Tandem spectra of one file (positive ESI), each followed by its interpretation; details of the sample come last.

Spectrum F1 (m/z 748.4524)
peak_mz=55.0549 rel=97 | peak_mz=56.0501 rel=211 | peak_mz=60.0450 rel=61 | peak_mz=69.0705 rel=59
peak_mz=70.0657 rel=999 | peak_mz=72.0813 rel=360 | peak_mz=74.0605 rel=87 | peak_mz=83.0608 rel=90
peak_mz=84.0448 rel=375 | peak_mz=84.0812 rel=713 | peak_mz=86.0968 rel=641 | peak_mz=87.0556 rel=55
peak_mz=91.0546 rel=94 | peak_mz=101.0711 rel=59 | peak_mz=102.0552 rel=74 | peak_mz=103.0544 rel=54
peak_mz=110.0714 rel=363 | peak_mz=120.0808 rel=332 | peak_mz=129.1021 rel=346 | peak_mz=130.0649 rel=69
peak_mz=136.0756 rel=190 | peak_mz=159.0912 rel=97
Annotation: Formula candidates: C43H62N3O8+ (score 0.08, explains 97%). Low-mass fragments fit 136.0756 C8H10NO+, 130.0649 C9H8N+, 129.1021 C6H13N2O+, 120.0808 C8H10N+, 110.0714 C5H8N3+, 103.0544 C8H7+, 102.0552 C4H8NO2+, 101.0711 C4H9N2O+, 91.0546 C7H7+, 87.0556 C3H7N2O+, 86.0968 C5H12N+, 84.0812 C5H10N+, 84.0448 C4H6NO+, 83.0608 C4H7N2+, 74.0605 C3H8NO+, 72.0813 C4H10N+, 70.0657 C4H8N+, 69.0705 C5H9+, 60.0450 C2H6NO+, 56.0501 C3H6N+, 55.0549 C4H7+. Possible markers: 136.0756 (tyrosine immonium), 120.0808 (phenylalanine immonium), 110.0714 (histidine immonium). Retention 6.0 min.

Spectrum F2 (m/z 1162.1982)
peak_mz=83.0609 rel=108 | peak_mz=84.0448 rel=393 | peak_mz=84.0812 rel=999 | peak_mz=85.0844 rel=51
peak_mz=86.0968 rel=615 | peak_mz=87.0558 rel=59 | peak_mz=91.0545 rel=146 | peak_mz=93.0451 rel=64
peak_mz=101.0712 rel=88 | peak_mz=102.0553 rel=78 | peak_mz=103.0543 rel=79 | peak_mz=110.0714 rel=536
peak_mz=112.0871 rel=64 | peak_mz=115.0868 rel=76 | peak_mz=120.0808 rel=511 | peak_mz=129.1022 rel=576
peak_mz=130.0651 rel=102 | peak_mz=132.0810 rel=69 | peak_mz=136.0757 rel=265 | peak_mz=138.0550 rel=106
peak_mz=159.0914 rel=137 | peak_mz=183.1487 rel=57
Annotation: Low-mass fragments fit 159.0914 C10H11N2+, 138.0550 C7H8NO2+, 136.0757 C8H10NO+, 132.0810 C9H10N+, 130.0651 C9H8N+, 129.1022 C6H13N2O+, 120.0808 C8H10N+, 115.0868 C5H11N2O+, 112.0871 C5H10N3+, 110.0714 C5H8N3+, 103.0543 C8H7+, 102.0553 C4H8NO2+, 101.0712 C4H9N2O+, 93.0451 C5H5N2+, 91.0545 C7H7+, 87.0558 C3H7N2O+, 86.0968 C5H12N+, 84.0812 C5H10N+, 84.0448 C4H6NO+, 83.0609 C4H7N2+. Possible markers: 136.0757 (tyrosine immonium), 120.0808 (phenylalanine immonium), 110.0714 (histidine immonium). Retention 5.9 min.

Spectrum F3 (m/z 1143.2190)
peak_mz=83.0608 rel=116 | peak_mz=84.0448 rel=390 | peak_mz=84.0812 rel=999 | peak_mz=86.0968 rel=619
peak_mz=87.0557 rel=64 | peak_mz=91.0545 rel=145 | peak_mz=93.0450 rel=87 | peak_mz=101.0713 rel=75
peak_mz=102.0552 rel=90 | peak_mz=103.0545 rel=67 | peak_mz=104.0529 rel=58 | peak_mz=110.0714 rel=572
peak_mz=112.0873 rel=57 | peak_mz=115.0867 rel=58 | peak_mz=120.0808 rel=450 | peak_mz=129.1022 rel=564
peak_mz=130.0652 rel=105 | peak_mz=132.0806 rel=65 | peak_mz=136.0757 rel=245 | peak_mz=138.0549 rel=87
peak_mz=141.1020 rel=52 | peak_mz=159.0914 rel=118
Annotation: Low-mass fragments fit 159.0914 C10H11N2+, 138.0549 C7H8NO2+, 136.0757 C8H10NO+, 132.0806 C9H10N+, 130.0652 C9H8N+, 129.1022 C6H13N2O+, 120.0808 C8H10N+, 115.0867 C5H11N2O+, 112.0873 C5H10N3+, 110.0714 C5H8N3+, 103.0545 C8H7+, 102.0552 C4H8NO2+, 101.0713 C4H9N2O+, 93.0450 C5H5N2+, 91.0545 C7H7+, 87.0557 C3H7N2O+, 86.0968 C5H12N+, 84.0812 C5H10N+, 84.0448 C4H6NO+, 83.0608 C4H7N2+. Possible markers: 136.0757 (tyrosine immonium), 120.0808 (phenylalanine immonium), 110.0714 (histidine immonium). Retention 5.9 min.

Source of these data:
Instrument: Q Exactive Plus
Method: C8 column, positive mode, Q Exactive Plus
Run type: blank
Study: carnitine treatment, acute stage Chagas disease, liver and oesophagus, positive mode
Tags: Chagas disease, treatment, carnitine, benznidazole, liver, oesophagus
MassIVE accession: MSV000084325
